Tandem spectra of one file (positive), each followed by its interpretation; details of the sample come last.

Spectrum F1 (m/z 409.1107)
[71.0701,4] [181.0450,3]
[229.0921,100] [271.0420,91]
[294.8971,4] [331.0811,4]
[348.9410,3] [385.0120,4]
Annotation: Tentative composition C17H22NaO10+. Retention time: 225 s.
Assigned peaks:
  271.0420 = C9H12NaO8+ (loss of C8H10O2)
  229.0921 = C7H17O8+ (loss of C10H5NaO2)

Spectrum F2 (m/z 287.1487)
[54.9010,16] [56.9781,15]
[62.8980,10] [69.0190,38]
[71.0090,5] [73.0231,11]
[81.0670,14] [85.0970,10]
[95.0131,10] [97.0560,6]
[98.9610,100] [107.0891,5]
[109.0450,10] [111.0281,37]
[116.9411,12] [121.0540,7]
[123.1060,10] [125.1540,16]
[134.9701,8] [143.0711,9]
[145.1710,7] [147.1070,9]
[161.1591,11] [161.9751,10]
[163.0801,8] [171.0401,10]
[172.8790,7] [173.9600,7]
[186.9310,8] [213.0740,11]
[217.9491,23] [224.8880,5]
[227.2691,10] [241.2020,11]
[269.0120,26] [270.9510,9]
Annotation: No confident match or formula. Retention time: 225 s.

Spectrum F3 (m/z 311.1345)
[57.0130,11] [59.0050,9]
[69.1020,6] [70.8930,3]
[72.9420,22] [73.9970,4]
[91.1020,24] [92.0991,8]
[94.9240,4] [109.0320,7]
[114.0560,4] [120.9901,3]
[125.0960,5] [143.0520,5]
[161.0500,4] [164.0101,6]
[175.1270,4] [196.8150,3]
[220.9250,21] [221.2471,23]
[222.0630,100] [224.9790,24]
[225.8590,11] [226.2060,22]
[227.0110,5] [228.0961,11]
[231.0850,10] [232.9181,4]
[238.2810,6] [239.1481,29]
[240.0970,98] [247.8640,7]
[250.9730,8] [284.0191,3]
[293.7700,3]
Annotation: Likely siloxane background ion. A better scan would help confirm this. Retention time: 225 s.

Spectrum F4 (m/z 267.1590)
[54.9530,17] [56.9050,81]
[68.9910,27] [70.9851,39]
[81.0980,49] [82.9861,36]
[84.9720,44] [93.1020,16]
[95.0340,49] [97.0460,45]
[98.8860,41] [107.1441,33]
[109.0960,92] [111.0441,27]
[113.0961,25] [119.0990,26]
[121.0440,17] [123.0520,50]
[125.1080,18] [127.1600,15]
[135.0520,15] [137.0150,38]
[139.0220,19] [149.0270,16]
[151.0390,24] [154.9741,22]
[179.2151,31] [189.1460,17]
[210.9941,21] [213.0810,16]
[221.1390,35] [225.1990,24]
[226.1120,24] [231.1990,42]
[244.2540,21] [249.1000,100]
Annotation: Tentative composition C15H23O4+. Much of the strong signal is not assigned to this ion. Retention time: 225 s.

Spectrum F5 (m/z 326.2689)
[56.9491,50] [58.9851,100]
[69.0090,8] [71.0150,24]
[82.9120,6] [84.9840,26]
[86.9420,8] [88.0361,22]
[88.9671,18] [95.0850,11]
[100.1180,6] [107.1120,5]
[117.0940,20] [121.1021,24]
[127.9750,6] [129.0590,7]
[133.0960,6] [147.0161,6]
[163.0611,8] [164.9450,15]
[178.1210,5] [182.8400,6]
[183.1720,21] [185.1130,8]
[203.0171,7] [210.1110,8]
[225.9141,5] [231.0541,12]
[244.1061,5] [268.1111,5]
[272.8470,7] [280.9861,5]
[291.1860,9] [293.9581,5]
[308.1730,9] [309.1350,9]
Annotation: Tentative composition C19H36NO3+. Much of the strong signal is not assigned to this ion. Retention time: 225 s.

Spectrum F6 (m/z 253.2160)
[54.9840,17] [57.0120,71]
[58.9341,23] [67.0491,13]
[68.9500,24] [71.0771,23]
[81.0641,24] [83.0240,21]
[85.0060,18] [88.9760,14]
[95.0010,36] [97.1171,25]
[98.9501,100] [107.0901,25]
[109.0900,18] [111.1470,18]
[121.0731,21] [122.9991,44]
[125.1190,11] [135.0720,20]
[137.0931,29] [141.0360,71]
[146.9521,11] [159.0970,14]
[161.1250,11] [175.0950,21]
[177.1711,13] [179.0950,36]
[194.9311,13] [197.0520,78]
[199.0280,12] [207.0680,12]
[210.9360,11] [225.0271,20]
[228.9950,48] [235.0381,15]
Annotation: Not annotated. Retention time: 225 s.

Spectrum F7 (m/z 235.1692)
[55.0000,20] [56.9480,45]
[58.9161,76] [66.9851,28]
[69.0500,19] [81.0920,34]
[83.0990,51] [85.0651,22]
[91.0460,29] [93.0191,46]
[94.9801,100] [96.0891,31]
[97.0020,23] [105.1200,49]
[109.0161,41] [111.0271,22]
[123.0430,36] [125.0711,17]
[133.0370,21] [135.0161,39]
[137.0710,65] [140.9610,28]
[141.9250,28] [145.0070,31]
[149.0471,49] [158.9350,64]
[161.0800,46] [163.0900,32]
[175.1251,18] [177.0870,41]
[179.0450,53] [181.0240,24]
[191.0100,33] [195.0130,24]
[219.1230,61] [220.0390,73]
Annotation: Tentative composition C15H23O2+. Much of the strong signal is not assigned to this ion. Retention time: 225 s.

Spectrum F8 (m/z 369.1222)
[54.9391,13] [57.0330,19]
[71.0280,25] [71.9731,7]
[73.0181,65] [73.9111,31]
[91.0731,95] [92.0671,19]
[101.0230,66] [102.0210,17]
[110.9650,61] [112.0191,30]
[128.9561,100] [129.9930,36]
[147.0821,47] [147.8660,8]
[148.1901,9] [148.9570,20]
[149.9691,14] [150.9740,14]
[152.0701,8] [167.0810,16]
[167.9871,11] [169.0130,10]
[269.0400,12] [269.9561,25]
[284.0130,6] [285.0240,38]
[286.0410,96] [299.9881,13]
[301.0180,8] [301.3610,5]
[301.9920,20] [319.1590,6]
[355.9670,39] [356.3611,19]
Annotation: Not annotated. Retention time: 225 s.

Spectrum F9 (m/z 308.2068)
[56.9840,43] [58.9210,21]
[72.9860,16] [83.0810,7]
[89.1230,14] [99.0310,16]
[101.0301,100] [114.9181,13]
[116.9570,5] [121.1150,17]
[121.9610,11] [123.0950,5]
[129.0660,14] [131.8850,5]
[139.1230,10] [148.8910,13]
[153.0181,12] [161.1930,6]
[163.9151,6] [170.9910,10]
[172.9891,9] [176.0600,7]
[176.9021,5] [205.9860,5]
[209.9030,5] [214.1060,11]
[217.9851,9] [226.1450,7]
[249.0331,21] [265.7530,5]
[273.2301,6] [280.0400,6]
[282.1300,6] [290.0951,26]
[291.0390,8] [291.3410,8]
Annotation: Not annotated. Retention time: 226 s.

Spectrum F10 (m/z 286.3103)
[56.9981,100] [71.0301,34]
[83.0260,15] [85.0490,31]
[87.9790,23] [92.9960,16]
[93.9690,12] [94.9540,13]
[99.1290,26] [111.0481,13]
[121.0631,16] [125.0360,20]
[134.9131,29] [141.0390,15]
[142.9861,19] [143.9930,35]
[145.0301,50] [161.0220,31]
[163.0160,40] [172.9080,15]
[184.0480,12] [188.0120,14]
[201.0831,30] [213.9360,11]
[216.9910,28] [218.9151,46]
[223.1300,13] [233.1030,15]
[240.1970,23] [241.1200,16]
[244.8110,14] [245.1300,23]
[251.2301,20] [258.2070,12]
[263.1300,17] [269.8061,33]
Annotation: Tentative composition C18H40NO+. Much of the strong signal is not assigned to this ion. Retention time: 226 s.

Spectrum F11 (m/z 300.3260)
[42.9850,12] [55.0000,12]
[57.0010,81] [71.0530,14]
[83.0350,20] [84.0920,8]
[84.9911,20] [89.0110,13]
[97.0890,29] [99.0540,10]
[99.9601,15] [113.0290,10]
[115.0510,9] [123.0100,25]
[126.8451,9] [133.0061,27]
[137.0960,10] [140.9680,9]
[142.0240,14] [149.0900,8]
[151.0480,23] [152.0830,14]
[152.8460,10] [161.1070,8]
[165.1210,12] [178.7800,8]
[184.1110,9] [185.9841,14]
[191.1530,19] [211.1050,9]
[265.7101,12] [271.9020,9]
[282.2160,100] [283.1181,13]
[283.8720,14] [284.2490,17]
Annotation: No annotation. Retention time: 226 s.

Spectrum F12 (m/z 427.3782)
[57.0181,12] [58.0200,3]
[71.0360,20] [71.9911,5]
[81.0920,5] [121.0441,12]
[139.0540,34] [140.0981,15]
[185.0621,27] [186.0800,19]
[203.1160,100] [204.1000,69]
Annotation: Tentative composition C26H51O4+. A better scan would help confirm this. Much of the strong signal is not assigned to this ion. Retention time: 226 s.

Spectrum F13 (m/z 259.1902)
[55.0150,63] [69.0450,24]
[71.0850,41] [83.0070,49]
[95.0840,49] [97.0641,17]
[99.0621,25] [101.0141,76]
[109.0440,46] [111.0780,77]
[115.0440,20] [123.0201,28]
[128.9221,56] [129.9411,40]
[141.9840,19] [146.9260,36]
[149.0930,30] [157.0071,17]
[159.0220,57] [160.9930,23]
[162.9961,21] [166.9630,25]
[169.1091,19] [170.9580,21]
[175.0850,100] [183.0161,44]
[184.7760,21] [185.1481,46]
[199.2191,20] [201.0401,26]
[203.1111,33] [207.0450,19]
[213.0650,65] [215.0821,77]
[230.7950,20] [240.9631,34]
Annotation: Not annotated. Retention time: 226 s.

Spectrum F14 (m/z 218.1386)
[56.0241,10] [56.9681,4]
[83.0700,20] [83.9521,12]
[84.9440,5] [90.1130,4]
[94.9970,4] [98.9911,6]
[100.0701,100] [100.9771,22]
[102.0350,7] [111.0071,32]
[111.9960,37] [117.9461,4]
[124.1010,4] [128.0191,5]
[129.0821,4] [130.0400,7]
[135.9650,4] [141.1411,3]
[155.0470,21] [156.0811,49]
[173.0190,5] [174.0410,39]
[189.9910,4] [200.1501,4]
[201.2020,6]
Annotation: Tentative composition C10H20NO4+. Much of the strong signal is not assigned to this ion. Retention time: 226 s.

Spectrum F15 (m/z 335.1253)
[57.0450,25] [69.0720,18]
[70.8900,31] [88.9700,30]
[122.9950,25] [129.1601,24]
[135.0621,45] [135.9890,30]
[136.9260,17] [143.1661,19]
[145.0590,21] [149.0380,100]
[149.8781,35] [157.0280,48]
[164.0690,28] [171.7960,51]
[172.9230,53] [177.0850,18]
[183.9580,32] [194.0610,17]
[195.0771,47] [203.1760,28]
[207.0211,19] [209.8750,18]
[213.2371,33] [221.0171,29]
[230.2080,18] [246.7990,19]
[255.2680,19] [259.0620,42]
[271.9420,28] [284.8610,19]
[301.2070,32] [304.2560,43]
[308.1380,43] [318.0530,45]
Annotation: No confident match or formula. Retention time: 226 s.

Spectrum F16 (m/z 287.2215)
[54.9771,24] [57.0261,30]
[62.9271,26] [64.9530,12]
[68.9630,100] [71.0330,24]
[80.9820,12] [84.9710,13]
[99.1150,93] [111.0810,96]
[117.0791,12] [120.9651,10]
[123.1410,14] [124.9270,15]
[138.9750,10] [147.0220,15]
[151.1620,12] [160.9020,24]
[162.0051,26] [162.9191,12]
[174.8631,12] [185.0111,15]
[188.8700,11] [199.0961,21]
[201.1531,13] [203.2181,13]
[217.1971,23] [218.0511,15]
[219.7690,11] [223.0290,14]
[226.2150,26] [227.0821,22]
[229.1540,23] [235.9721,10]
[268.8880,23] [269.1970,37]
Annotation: Tentative composition C16H31O4+. Much of the strong signal is not assigned to this ion. Retention time: 226 s.

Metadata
Organism: Homo sapiens
Instrument: Orbitrap Eclipse
Study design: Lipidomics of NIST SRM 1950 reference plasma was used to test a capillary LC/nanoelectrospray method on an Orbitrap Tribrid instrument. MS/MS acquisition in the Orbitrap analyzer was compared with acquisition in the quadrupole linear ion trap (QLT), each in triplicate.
Method: MS/MS in quadrupole linear ion trap
Material: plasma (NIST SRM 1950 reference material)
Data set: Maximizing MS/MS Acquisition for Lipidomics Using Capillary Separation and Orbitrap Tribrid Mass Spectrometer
Keywords: lipidomics, nanoLC, tribrid instrument
MassIVE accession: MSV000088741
